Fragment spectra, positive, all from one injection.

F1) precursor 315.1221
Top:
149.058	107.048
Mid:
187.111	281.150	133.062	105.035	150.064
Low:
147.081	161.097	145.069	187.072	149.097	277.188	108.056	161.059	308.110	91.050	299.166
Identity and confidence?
[M+H]+ of C18H18O5, probably Diethylene glycol dibenzoate, O=C(OCCOCCOC(=O)c1ccccc1)c1ccccc1. Observed at 208 s.
Annotated peaks: 105.035 = C7H5O+ benzoyl; 107.048 = C7H7O+ (*C(=O)c1ccccc1); 147.081 = C10H11O+; 149.058 = C9H9O2+ (*CCOC(=O)c1ccccc1); 187.111 = C13H15O+
Chance of each structure for C18H18O5 [M+H]+: 0.87 Diethylene glycol dibenzoate, O=C(OCCOCCOC(=O)c1ccccc1)c1ccccc1; 0.13 other

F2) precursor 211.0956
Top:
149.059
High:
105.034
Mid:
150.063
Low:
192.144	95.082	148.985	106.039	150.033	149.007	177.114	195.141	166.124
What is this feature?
[M+H]+ of C11H14O4, probably 2-(2-Hydroxyethoxy)ethyl benzoate, O=C(OCCOCCO)c1ccccc1. A better scan would help confirm this. Observed at 209 s.
Annotated peaks: 105.034 = C7H5O+ benzoyl; 149.059 = C9H9O2+ (*CCOC(=O)c1ccccc1)
Chance of each structure for C11H14O4 [M+H]+: 0.76 2-(2-Hydroxyethoxy)ethyl benzoate, O=C(OCCOCCO)c1ccccc1; 0.24 other

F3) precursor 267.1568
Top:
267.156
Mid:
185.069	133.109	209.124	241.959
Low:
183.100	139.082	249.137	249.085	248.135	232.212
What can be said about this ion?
Best ion formula, uncertain: C15H23O4+. A better scan would help confirm this. Observed at 211 s.

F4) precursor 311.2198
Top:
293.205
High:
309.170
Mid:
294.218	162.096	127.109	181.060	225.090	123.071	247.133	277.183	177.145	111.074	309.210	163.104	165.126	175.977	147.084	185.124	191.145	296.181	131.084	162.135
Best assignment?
Best ion formula, uncertain: C18H31O4+. A better scan would help confirm this. Some main peaks are unassigned, so the spectrum may be mixed. Observed at 211 s.

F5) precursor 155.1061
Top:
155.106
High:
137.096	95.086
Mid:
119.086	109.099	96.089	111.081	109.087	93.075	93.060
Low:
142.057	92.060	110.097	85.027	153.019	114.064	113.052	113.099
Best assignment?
C9H15O2+; most likely C9H14O2 as [M+H]+. No structure assigned. Observed at 212 s.
Annotated peaks: 85.027 = C4H5O2+ (loss of C5H10); 95.086 = C7H11+ (loss of C2H4O2); 111.081 = C7H11O+ (loss of C2H4O); 119.086 = C9H11+ (loss of 2 H2O); 137.096 = C9H13O+ (loss of H2O); 155.106 = precursor
Chance of each structure for C9H14O2 [M+H]+: 0.21 Octahydrocoumarin, trans-(-)-, O=C1CCC2CCCCC2O1; 0.05 5-pent-4-enyloxolan-2-one, C=CCCCC1CCC(=O)O1; 0.74 other

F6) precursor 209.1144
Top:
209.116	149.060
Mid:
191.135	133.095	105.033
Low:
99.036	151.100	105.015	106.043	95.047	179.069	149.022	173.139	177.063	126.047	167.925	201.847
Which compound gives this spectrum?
C12H17O3+; most likely C12H16O3 as [M+H]+. No structure assigned. A better scan would help confirm this. Observed at 213 s.
Annotated peaks: 95.047 = C6H7O+; 105.033 = C7H5O+; 149.060 = C9H9O2+ (loss of C3H8O); 179.069 = C10H11O3+ (loss of C2H6); 209.116 = precursor
Chance of each structure for C12H16O3 [M+H]+: 0.22 2-propoxyethyl benzoate, CCCOCCOC(=O)c1ccccc1; 0.06 2-propan-2-yloxyethyl benzoate, CC(C)OCCOC(=O)c1ccccc1; 0.72 other

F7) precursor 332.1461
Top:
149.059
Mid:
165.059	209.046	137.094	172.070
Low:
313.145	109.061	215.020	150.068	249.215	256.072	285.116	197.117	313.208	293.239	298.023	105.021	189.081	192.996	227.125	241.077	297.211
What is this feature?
The ion is C18H22NO5+. A better scan would help confirm this. Observed at 214 s.
Annotated peaks: 149.059 = C9H9O2+; 197.117 = C11H17O3+; 209.046 = C10H9O5+
Chance of each structure for C18H18O5 [M+NH4]+: 0.30 Diethylene glycol dibenzoate, O=C(OCCOCCOC(=O)c1ccccc1)c1ccccc1; 0.70 other

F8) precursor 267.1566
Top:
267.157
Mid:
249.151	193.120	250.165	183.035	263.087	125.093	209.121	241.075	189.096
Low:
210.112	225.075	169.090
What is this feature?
The ion is C15H23O4+. A better scan would help confirm this. Observed at 215 s.

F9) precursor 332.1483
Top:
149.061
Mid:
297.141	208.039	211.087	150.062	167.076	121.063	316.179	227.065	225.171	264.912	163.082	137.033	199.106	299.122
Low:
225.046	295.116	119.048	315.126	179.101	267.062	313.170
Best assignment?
Best ion formula, uncertain: C18H22NO5+. Observed at 216 s.
Annotated peaks: 119.048 = C8H7O+; 121.063 = C8H9O+; 149.061 = C9H9O2+; 315.126 = C18H19O5+ (loss of NH3)

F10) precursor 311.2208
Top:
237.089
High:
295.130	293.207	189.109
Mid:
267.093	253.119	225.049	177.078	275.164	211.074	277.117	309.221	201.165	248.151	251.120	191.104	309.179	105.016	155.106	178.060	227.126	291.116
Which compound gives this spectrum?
Best ion formula, uncertain: C18H31O4+. A better scan would help confirm this. Some main peaks are unassigned, so the spectrum may be mixed. Observed at 217 s.

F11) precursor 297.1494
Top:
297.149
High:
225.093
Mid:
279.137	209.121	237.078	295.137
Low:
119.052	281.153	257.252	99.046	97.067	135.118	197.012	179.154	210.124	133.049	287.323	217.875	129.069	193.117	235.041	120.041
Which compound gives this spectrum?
Best ion formula, uncertain: C19H21O3+. A better scan would help confirm this. Observed at 218 s.

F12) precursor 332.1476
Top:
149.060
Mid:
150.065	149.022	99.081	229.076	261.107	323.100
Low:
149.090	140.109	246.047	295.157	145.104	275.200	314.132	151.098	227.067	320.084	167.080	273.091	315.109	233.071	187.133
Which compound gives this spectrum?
C18H22NO5+; most likely C18H18O5 as [M+NH4]+. No structure assigned. A better scan would help confirm this. Observed at 218 s.
Annotated peaks: 99.081 = C6H11O+; 149.022 = C8H5O3+; 149.060 = C9H9O2+; 151.098 = C6H15O4+
Chance of each structure for C18H18O5 [M+NH4]+: 0.32 Diethylene glycol dibenzoate, O=C(OCCOCCOC(=O)c1ccccc1)c1ccccc1; 0.68 other

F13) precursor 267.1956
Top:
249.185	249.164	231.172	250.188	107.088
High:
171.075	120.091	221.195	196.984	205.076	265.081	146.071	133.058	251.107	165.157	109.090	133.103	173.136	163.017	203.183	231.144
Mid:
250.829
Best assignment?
Best ion formula, uncertain: C16H27O3+. Observed at 220 s.

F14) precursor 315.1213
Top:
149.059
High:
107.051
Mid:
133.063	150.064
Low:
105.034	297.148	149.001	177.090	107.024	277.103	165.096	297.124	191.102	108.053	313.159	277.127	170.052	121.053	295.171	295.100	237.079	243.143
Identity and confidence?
[M+H]+ of C18H18O5, probably Diethylene glycol dibenzoate, O=C(OCCOCCOC(=O)c1ccccc1)c1ccccc1. Observed at 220 s.
Annotated peaks: 105.034 = C7H5O+ benzoyl; 107.051 = C7H7O+ (*C(=O)c1ccccc1); 133.063 = C9H9O+; 149.059 = C9H9O2+ (*CCOC(=O)c1ccccc1)
Chance of each structure for C18H18O5 [M+H]+: 0.86 Diethylene glycol dibenzoate, O=C(OCCOCCOC(=O)c1ccccc1)c1ccccc1; 0.14 other

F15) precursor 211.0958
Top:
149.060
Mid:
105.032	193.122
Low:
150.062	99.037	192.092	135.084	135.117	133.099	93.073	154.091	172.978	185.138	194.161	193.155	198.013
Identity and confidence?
[M+H]+ of C11H14O4, probably 2-(2-Hydroxyethoxy)ethyl benzoate, O=C(OCCOCCO)c1ccccc1. A better scan would help confirm this. Observed at 221 s.
Annotated peaks: 149.060 = C9H9O2+ (*CCOC(=O)c1ccccc1)
Chance of each structure for C11H14O4 [M+H]+: 0.76 2-(2-Hydroxyethoxy)ethyl benzoate, O=C(OCCOCCO)c1ccccc1; 0.24 other

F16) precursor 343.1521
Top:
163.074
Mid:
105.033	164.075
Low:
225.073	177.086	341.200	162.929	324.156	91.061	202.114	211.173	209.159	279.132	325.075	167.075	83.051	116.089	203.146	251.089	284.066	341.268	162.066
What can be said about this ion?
[M+H]+ of C20H22O5; best candidate, uncertain: Di(propylene glycol) dibenzoate, CC(COCC(C)OC(=O)c1ccccc1)OC(=O)c1ccccc1. A better scan would help confirm this. Observed at 221 s.
Annotated peaks: 105.033 = C7H5O+; 163.074 = C10H11O2+
Chance of each structure for C20H22O5 [M+H]+: 0.58 Di(propylene glycol) dibenzoate, CC(COCC(C)OC(=O)c1ccccc1)OC(=O)c1ccccc1; 0.08 2-(2-benzoyloxypropoxy)propyl benzoate, CC(COC(=O)c1ccccc1)OCC(C)OC(=O)c1ccccc1; 0.05 3-(3-benzoyloxypropoxy)propyl benzoate, O=C(OCCCOCCCOC(=O)c1ccccc1)c1ccccc1; 0.29 other

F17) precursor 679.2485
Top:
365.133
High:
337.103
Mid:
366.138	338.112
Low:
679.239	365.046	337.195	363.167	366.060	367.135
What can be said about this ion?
Best ion formula, uncertain: C35H35N8O5S+. A better scan would help confirm this. Observed at 222 s.
Chance of each structure for C35H34N8O5S [M+H]+: 0.16 [C-]#[N+]C(=Cc1cc2c(s1)-c1ccc(N(C)CCOC(=O)NCc3ccc(COc4nc(N)nc5nc[nH]c45)cc3)cc1C2(C)C)C(=O)OC; 0.09 COC(=O)C(C#N)=Cc1cc2c(s1)-c1ccc(N(C)CCOC(=O)NCc3ccc(COc4nc(N)nc5nc[nH]c45)cc3)cc1C2(C)C; 0.75 other

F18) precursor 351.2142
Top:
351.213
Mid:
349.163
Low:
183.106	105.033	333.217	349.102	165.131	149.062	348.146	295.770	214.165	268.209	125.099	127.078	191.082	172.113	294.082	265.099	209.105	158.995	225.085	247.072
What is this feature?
Best ion formula, uncertain: C18H32NaO5+. A better scan would help confirm this. Observed at 223 s.

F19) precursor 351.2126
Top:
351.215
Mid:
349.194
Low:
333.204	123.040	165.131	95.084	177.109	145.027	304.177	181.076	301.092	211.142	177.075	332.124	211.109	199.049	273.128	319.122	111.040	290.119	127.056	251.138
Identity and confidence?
Best ion formula, uncertain: C18H32NaO5+. A better scan would help confirm this. Observed at 226 s.

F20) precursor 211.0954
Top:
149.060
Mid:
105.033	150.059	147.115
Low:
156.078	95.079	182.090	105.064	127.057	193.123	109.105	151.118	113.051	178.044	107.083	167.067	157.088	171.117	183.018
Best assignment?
[M+H]+ of C11H14O4, probably 2-(2-Hydroxyethoxy)ethyl benzoate, O=C(OCCOCCO)c1ccccc1. A better scan would help confirm this. Observed at 227 s.
Annotated peaks: 105.033 = C7H5O+ benzoyl; 149.060 = C9H9O2+ (*CCOC(=O)c1ccccc1)
Chance of each structure for C11H14O4 [M+H]+: 0.71 2-(2-Hydroxyethoxy)ethyl benzoate, O=C(OCCOCCO)c1ccccc1; 0.29 other

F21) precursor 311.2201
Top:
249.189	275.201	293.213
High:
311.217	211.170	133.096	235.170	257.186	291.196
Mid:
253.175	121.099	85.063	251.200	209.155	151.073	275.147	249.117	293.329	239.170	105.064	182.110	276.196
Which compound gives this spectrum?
Mass differences fit H2O to 293.213, 2 H2O to 275.201, C2H4O2 to 251.200. By mass alone: 133.096 C5H13N2O2+. Observed at 228 s.

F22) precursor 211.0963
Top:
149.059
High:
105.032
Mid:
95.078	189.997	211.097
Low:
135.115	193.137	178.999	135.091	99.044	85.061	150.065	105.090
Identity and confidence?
[M+H]+ of C11H14O4, probably 2-(2-Hydroxyethoxy)ethyl benzoate, O=C(OCCOCCO)c1ccccc1. Likely class: Benzene and substituted derivatives. Observed at 230 s.
Annotated peaks: 99.044 = C5H7O2+; 105.032 = C7H5O+ benzoyl; 149.059 = C9H9O2+ (*CCOC(=O)c1ccccc1); 211.097 = precursor
Chance of each structure for C11H14O4 [M+H]+: 0.72 2-(2-Hydroxyethoxy)ethyl benzoate, O=C(OCCOCCO)c1ccccc1; 0.28 other

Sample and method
Source: Homo sapiens
MS platform: maXis
Treatment: decomposition of donor body outdoors
Method: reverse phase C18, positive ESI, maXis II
Material: skin swab
Clinical group: deceased
Extract: 80% methanol
Study: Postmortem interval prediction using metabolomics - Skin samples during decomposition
